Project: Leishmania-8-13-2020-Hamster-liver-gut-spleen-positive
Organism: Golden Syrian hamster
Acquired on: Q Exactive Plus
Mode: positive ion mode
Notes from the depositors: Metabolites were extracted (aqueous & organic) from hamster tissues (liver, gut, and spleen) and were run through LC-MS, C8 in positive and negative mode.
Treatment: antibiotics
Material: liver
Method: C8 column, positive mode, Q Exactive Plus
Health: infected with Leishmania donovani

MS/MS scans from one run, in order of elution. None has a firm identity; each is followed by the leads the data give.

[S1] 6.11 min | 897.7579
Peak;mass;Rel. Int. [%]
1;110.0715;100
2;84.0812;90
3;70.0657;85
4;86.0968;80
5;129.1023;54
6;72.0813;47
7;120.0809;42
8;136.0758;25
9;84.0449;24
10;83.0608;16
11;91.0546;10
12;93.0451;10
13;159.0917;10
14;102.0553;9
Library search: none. No confident formula. By mass alone: 159.0917 C10H11N2+, 120.0809 C8H10N+, 110.0715 C5H8N3+, 102.0553 C4H8NO2+, 93.0451 C5H5N2+, 91.0546 C7H7+, 86.0968 C5H12N+, 84.0812 C5H10N+, 84.0449 C4H6NO+, 83.0608 C4H7N2+, 72.0813 C4H10N+, 70.0657 C4H8N+.

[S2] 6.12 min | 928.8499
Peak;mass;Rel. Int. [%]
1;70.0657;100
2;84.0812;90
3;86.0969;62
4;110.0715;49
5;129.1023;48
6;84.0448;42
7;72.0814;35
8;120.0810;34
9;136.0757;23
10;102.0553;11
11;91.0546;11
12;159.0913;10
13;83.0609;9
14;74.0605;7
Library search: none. No confident formula. By mass alone: 159.0913 C10H11N2+, 120.0810 C8H10N+, 110.0715 C5H8N3+, 102.0553 C4H8NO2+, 91.0546 C7H7+, 86.0969 C5H12N+, 84.0812 C5H10N+, 84.0448 C4H6NO+, 83.0609 C4H7N2+, 74.0605 C3H8NO+, 72.0814 C4H10N+, 70.0657 C4H8N+.

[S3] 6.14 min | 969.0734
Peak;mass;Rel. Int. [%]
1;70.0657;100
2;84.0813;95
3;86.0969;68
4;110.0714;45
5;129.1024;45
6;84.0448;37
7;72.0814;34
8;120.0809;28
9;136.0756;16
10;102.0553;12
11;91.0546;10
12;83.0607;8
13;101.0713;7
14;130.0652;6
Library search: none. No confident formula. By mass alone: 130.0652 C9H8N+, 120.0809 C8H10N+, 110.0714 C5H8N3+, 102.0553 C4H8NO2+, 101.0713 C4H9N2O+, 91.0546 C7H7+, 86.0969 C5H12N+, 84.0813 C5H10N+, 84.0448 C4H6NO+, 83.0607 C4H7N2+, 72.0814 C4H10N+, 70.0657 C4H8N+.

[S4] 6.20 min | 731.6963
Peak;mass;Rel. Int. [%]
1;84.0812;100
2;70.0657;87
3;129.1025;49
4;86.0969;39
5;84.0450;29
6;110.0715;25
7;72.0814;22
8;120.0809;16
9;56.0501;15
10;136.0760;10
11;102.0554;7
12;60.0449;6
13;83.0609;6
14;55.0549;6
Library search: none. No confident formula. By mass alone: 120.0809 C8H10N+, 110.0715 C5H8N3+, 102.0554 C4H8NO2+, 86.0969 C5H12N+, 84.0812 C5H10N+, 84.0450 C4H6NO+, 83.0609 C4H7N2+, 72.0814 C4H10N+, 70.0657 C4H8N+, 60.0449 C2H6NO+, 56.0501 C3H6N+, 55.0549 C4H7+.

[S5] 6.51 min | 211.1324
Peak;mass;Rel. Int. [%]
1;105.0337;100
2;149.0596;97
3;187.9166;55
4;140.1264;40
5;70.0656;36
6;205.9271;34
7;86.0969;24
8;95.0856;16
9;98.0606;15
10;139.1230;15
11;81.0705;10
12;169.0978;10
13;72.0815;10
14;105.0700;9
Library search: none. No confident formula. By mass alone: 169.0978 C8H13N2O2+, 139.1230 C8H15N2+, 105.0700 C8H9+, 95.0856 C7H11+, 86.0969 C5H12N+, 81.0705 C6H9+, 72.0815 C4H10N+.

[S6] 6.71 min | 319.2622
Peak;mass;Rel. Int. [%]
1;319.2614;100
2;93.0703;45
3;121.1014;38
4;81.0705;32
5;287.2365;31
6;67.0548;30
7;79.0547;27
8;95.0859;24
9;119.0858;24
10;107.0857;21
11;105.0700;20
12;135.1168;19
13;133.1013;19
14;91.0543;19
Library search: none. No confident formula. Losses from the precursor: CH4O to 287.2365. By mass alone: 135.1168 C10H15+, 133.1013 C10H13+, 121.1014 C9H13+, 119.0858 C9H11+, 107.0857 C8H11+, 105.0700 C8H9+, 95.0859 C7H11+, 93.0703 C7H9+, 91.0543 C7H7+, 81.0705 C6H9+, 79.0547 C6H7+, 67.0548 C5H7+.

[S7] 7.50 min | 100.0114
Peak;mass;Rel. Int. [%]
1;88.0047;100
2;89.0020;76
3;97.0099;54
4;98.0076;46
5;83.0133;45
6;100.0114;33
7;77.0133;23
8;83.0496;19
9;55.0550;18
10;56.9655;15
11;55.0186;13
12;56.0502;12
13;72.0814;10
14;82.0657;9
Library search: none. No confident formula.
